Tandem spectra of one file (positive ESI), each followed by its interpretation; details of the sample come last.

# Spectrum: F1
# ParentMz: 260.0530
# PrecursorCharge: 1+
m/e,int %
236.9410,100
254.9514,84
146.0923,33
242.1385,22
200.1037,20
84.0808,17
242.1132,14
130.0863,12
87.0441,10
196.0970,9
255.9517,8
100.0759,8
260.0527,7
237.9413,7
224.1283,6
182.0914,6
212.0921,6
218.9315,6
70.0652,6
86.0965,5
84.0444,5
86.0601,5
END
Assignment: Tentative composition C6H15NO8P+. The call may need more than this one scan. Some main peaks are unassigned, so the spectrum may be mixed. Observed at 0.3 min.

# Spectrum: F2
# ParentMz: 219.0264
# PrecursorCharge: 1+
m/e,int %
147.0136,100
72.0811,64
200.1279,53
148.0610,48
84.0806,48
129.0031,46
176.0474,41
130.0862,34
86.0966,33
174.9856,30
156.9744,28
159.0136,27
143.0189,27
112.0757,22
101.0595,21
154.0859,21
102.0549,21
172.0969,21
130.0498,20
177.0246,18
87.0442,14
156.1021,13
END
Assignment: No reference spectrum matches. Formula: undetermined. Fragments with one fitting formula: 130.0498 C5H8NO3+, 102.0549 C4H8NO2+. Observed at 0.3 min.

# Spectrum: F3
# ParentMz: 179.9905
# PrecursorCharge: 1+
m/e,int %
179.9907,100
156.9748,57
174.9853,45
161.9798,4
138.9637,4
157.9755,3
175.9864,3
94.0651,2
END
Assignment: Likely inorganic or metal-containing ion. Observed at 0.3 min.

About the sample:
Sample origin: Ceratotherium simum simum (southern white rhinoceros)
Mass spectrometer: Q Exactive
Study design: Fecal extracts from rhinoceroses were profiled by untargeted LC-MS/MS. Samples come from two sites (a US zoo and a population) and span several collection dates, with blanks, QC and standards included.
Material: feces
Method: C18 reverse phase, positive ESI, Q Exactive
Health: healthy
Setting: zoo
Sex: female
Extract: methanol-water (1:1)
Latitude and longitude as deposited: 32.88 N, 117.23 W
Study: SD Zoo - Rhino fecal samples 2019
Repository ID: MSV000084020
